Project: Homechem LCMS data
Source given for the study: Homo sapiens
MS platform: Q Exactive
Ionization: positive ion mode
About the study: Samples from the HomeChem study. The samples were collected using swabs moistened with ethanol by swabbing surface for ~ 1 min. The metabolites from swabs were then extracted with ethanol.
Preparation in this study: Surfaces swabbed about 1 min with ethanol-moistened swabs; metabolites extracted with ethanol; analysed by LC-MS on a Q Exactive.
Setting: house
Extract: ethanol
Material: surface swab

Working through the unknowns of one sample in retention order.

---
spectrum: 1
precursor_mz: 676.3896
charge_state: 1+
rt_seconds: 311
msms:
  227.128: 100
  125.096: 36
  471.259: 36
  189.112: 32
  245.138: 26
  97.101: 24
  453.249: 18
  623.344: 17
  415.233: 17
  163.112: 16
Best ion formula, uncertain: C33H58NO13+. This ion alone may not settle the call. (p = 0.58).
Peak assignments: 97.101 C7H13+; 163.112 C11H15O+; 189.112 C9H17O4+; 227.128 C12H19O4+; 245.138 C12H21O5+; 415.233 C21H35O8+; 453.249 C24H37O8+; 471.259 C24H39O9+; 623.344 C33H51O11+

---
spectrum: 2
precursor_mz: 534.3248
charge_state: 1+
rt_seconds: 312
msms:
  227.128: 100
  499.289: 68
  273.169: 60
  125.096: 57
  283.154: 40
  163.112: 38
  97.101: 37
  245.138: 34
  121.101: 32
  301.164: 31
Mass differences fit H2O + NH3 to 499.289. Small ions: 163.112 C11H15O+, 97.101 C7H13+. Formula candidates: C30H48NO5S+, score 0.47; C26H48NO10+, score 0.11.

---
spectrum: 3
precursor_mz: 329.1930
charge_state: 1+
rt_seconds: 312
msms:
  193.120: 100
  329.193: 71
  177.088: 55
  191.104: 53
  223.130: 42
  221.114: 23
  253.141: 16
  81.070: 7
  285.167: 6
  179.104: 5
Small ions: 81.070 C6H9+.

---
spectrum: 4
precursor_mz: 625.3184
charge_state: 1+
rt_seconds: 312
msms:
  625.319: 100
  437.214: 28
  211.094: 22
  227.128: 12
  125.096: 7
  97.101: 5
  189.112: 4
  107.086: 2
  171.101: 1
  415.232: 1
Best ion formula, uncertain: C30H50NaO12+.
Peak assignments: 97.101 C7H13+; 107.086 C8H11+; 171.101 C9H15O3+; 189.112 C9H17O4+; 211.094 C9H16NaO4+; 227.128 C12H19O4+; 415.232 C21H35O8+; 437.214 C21H34NaO8+; 625.319 C30H50NaO12+ (precursor)

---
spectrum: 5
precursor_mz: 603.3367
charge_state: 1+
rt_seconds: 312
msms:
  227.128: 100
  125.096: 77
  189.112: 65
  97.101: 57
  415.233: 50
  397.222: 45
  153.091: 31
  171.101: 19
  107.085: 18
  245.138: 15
Best ion formula, uncertain: C30H51O12+.
Peak assignments: 97.101 C7H13+; 107.085 C8H11+; 153.091 C9H13O2+; 171.101 C9H15O3+; 189.112 C9H17O4+; 227.128 C12H19O4+; 245.138 C12H21O5+; 397.222 C21H33O7+; 415.233 C21H35O8+

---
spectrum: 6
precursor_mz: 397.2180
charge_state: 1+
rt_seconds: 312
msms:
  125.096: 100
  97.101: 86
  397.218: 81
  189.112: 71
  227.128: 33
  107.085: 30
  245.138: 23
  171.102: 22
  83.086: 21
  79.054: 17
Small ions: 171.102 C9H15O3+, 107.085 C8H11+, 97.101 C7H13+, 83.086 C6H11+, 79.054 C6H7+.

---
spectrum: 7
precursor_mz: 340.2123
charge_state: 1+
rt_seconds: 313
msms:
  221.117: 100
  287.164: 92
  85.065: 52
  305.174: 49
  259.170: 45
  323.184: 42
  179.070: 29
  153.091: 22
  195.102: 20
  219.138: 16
Best ion formula, uncertain: C18H30NO5+. (p = 0.77).
Peak assignments: 85.065 C5H9O+; 153.091 C9H13O2+; 179.070 C10H11O3+; 195.102 C11H15O3+; 219.138 C14H19O2+; 221.117 C13H17O3+; 259.170 C17H23O2+; 287.164 C18H23O3+; 305.174 C18H25O4+; 323.184 C18H27O5+

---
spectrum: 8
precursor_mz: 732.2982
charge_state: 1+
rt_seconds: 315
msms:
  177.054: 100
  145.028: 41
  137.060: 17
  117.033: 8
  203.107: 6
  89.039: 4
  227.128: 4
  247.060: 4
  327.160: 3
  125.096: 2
Tentatively COc1cc(C=CC(=O)OCC(Cc2ccc(O)c(OC)c2)C(COC(=O)C=Cc2ccc(O)c(OC)c2)Cc2ccc(O)c(OC)c2)ccc1O (C40H42O12, [M+NH4]+). Likely class: Dibenzylbutane lignans. (p = 0.65).
Structure candidates for C40H42O12 [M+NH4]+, most likely first: COc1cc(C=CC(=O)OCC(Cc2ccc(O)c(OC)c2)C(COC(=O)C=Cc2ccc(O)c(OC)c2)Cc2ccc(O)c(OC)c2)ccc1O: 0.65; COc1ccc(C=CC(=O)OCC(Cc2ccc(O)c(OC)c2)C(COC(=O)C=Cc2ccc(O)c(OC)c2)Cc2ccc(O)c(OC)c2)cc1O: 0.07; something else: 0.28
Peak assignments: 89.039 C7H5+; 117.033 C8H5O+; 137.060 C8H9O2+; 145.028 C9H5O2+; 177.054 C10H9O3+; 203.107 C13H15O2+

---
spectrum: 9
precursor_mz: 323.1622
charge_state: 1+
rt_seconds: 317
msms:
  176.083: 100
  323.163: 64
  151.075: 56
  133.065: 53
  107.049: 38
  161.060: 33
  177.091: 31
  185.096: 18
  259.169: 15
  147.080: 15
Small ions: 107.049 C7H7O+.

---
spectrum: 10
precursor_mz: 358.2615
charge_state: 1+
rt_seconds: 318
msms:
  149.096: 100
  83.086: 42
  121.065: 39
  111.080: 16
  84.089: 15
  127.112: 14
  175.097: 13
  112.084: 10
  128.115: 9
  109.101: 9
Small ions: 149.096 C10H13O+, 127.112 C8H15O+, 121.065 C8H9O+, 111.080 C7H11O+, 109.101 C8H13+, 83.086 C6H11+.

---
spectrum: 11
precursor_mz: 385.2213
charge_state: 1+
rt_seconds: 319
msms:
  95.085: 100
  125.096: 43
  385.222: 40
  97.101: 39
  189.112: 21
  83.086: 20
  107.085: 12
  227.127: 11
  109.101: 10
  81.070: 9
Formula candidates: C20H33O7+, score 0.82. Assuming C20H33O7+: peaks explained: 227.127 C12H19O4+, 189.112 C9H17O4+, 109.101 C8H13+, 107.085 C8H11+, 97.101 C7H13+, 95.085 C7H11+, 83.086 C6H11+, 81.070 C6H9+.

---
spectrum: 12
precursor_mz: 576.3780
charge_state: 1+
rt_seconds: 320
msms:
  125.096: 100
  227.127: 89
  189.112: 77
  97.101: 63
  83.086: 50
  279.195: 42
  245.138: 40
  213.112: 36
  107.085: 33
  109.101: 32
Small ions: 109.101 C8H13+, 107.085 C8H11+, 97.101 C7H13+, 83.086 C6H11+.

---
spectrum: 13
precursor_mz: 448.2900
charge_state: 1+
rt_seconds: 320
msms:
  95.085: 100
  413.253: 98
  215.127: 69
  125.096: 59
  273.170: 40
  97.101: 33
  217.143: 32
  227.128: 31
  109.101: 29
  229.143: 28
Best ion formula, uncertain: C22H42NO8+. (p = 0.62).
Peak assignments: 95.085 C7H11+; 97.101 C7H13+; 109.101 C8H13+; 215.127 C11H19O4+; 217.143 C11H21O4+; 227.128 C12H19O4+; 229.143 C12H21O4+; 273.170 C14H25O5+; 413.253 C22H37O7+

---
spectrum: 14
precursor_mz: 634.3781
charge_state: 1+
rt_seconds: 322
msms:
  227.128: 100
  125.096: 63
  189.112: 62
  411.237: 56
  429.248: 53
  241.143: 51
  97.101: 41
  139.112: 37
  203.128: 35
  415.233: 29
Best ion formula, uncertain: C31H56NO12+.
Peak assignments: 97.101 C7H13+; 139.112 C9H15O+; 189.112 C9H17O4+; 203.128 C10H19O4+; 227.128 C12H19O4+; 241.143 C13H21O4+; 411.237 C22H35O7+; 415.233 C21H35O8+; 429.248 C22H37O8+

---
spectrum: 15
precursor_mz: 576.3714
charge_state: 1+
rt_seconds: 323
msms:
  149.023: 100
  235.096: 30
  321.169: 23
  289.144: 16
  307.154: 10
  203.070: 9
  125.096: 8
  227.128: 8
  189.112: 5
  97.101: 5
Best ion formula, uncertain: C29H54NO10+. A better scan would help confirm this. (p = 0.64).
Peak assignments: 97.101 C7H13+; 149.023 C8H5O3+; 189.112 C9H17O4+; 203.070 C12H11O3+; 227.128 C12H19O4+; 235.096 C13H15O4+; 289.144 C17H21O4+; 307.154 C17H23O5+

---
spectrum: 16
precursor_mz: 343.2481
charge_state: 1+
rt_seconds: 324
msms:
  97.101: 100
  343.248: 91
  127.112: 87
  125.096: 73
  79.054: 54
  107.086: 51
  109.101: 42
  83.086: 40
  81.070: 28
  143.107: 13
Best ion formula, uncertain: C19H35O5+.
Peak assignments: 79.054 C6H7+; 81.070 C6H9+; 83.086 C6H11+; 97.101 C7H13+; 107.086 C8H11+; 109.101 C8H13+; 127.112 C8H15O+; 143.107 C8H15O2+; 343.248 C19H35O5+ (precursor)

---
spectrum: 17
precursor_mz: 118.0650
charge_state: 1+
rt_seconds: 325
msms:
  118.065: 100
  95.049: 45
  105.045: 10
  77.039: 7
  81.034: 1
Best ion formula, uncertain: C8H8N+.

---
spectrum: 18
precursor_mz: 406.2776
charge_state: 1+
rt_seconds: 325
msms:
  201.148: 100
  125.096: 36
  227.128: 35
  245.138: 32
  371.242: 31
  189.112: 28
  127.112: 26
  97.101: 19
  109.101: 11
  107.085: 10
Best ion formula, uncertain: C20H40NO7+.
Peak assignments: 97.101 C7H13+; 107.085 C8H11+; 109.101 C8H13+; 127.112 C8H15O+; 189.112 C9H17O4+; 201.148 C11H21O3+; 245.138 C12H21O5+; 371.242 C20H35O6+

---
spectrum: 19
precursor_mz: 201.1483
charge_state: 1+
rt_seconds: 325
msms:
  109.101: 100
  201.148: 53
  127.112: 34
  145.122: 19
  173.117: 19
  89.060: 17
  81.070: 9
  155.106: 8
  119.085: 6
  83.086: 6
C11H21O3+; most likely C11H20O3 as [M+H]+. No structure assigned. (p = 0.86).
Peak assignments: 81.070 C6H9+; 83.086 C6H11+; 109.101 C8H13+; 119.085 C9H11+; 127.112 C8H15O+; 145.122 C8H17O2+; 155.106 C9H15O2+; 173.117 C9H17O3+; 201.148 C11H21O3+ (precursor)

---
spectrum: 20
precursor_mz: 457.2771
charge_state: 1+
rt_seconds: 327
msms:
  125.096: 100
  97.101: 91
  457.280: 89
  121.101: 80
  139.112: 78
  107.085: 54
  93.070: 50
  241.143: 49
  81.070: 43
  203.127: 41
Best ion formula, uncertain: C24H41O8+. (p = 0.63).
Peak assignments: 81.070 C6H9+; 93.070 C7H9+; 97.101 C7H13+; 107.085 C8H11+; 139.112 C9H15O+; 203.127 C10H19O4+; 241.143 C13H21O4+; 457.280 C24H41O8+ (precursor)

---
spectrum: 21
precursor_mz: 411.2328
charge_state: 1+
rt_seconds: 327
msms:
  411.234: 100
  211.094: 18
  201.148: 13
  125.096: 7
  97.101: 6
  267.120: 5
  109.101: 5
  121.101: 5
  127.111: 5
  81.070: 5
Best ion formula, uncertain: C20H36NaO7+.
Peak assignments: 81.070 C6H9+; 97.101 C7H13+; 109.101 C8H13+; 127.111 C8H15O+; 201.148 C11H21O3+; 211.094 C9H16NaO4+; 267.120 C12H20NaO5+; 411.234 C20H36NaO7+ (precursor)

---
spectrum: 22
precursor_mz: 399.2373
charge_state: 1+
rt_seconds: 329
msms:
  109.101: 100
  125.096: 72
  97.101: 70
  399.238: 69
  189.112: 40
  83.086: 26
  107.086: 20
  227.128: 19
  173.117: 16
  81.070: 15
C21H35O7+; most likely C21H34O7 as [M+H]+. No structure assigned. (p = 0.74).
Peak assignments: 81.070 C6H9+; 83.086 C6H11+; 97.101 C7H13+; 107.086 C8H11+; 109.101 C8H13+; 173.117 C9H17O3+; 189.112 C9H17O4+; 227.128 C12H19O4+; 399.238 C21H35O7+ (precursor)

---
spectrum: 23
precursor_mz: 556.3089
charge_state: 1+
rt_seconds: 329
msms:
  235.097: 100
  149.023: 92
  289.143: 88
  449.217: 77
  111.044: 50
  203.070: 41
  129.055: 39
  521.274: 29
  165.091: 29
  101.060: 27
C28H46NO10+; most likely C28H42O10 as [M+NH4]+. No structure assigned. (p = 0.77).
Peak assignments: 101.060 C5H9O2+; 111.044 C6H7O2+; 129.055 C6H9O3+; 149.023 C8H5O3+; 165.091 C10H13O2+; 203.070 C12H11O3+; 235.097 C13H15O4+; 289.143 C17H21O4+; 521.274 C28H41O9+

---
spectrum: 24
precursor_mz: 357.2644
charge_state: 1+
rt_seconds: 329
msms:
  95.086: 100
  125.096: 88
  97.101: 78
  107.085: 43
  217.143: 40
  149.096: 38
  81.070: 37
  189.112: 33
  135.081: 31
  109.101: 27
C20H37O5+; most likely C20H36O5 as [M+H]+. No structure assigned. (p = 0.76).
Peak assignments: 81.070 C6H9+; 95.086 C7H11+; 97.101 C7H13+; 107.085 C8H11+; 109.101 C8H13+; 149.096 C10H13O+; 189.112 C9H17O4+; 217.143 C11H21O4+

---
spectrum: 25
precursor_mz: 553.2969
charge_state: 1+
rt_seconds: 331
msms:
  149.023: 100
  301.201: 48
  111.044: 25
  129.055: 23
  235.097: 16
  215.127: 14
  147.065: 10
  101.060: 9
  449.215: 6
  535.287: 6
C29H45O10+; most likely C29H44O10 as [M+H]+. No structure assigned. (p = 0.88).
Peak assignments: 101.060 C5H9O2+; 111.044 C6H7O2+; 129.055 C6H9O3+; 147.065 C6H11O4+; 149.023 C8H5O3+; 215.127 C11H19O4+; 235.097 C13H15O4+; 301.201 C16H29O5+; 449.215 C24H33O8+

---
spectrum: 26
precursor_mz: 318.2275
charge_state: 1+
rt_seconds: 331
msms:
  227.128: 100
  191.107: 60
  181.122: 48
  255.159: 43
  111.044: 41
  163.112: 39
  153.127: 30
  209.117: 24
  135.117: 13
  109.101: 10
C16H32NO5+; most likely C16H28O5 as [M+NH4]+. No structure assigned. Some main peaks are unassigned, so the spectrum may be mixed.

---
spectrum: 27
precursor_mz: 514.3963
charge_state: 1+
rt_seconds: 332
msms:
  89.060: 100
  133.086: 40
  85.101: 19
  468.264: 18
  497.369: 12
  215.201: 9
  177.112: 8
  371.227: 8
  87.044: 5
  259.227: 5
Mass differences fit NH3 to 497.369. Small ions: 133.086 C6H13O3+, 89.060 C4H9O2+, 87.044 C4H7O2+, 85.101 C6H13+. Often a marker: 133.086 (polyethylene glycol unit), 89.060 (polyethylene glycol unit); isomers are possible.

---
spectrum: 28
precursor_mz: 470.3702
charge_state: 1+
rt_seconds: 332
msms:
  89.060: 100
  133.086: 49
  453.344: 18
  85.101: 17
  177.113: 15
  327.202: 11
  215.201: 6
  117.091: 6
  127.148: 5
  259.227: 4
Tentatively CCCCCCCCCOCCOCCOCCOCCOCCOCCOCCO (C23H48O8, [M+NH4]+). Likely class: Organooxygen compounds. (p = 0.61).
Structure candidates for C23H48O8 [M+NH4]+, most likely first: CCCCCCCCCOCCOCCOCCOCCOCCOCCOCCO: 0.61; something else: 0.39
Peak assignments: 85.101 C6H13+; 89.060 C4H9O2+; 117.091 C6H13O2+; 127.148 C9H19+; 133.086 C6H13O3+; 177.113 C8H17O4+; 215.201 C13H27O2+; 327.202 C14H31O8+; 453.344 C23H49O8+

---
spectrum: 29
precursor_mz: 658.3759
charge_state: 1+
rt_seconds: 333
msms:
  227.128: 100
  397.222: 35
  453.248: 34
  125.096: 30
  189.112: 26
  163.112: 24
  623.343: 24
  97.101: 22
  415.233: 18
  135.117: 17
Best ion formula, uncertain: C33H56NO12+. A better scan would help confirm this. (p = 0.67).
Peak assignments: 97.101 C7H13+; 135.117 C10H15+; 163.112 C11H15O+; 189.112 C9H17O4+; 227.128 C12H19O4+; 397.222 C21H33O7+; 415.233 C21H35O8+; 453.248 C24H37O8+; 623.343 C33H51O11+

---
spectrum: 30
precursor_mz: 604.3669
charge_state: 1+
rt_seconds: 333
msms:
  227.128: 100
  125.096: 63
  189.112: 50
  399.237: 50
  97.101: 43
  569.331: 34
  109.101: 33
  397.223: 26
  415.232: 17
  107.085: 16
Best ion formula, uncertain: C30H54NO11+.
Peak assignments: 97.101 C7H13+; 107.085 C8H11+; 109.101 C8H13+; 189.112 C9H17O4+; 227.128 C12H19O4+; 397.223 C21H33O7+; 399.237 C21H35O7+; 415.232 C21H35O8+; 569.331 C30H49O10+
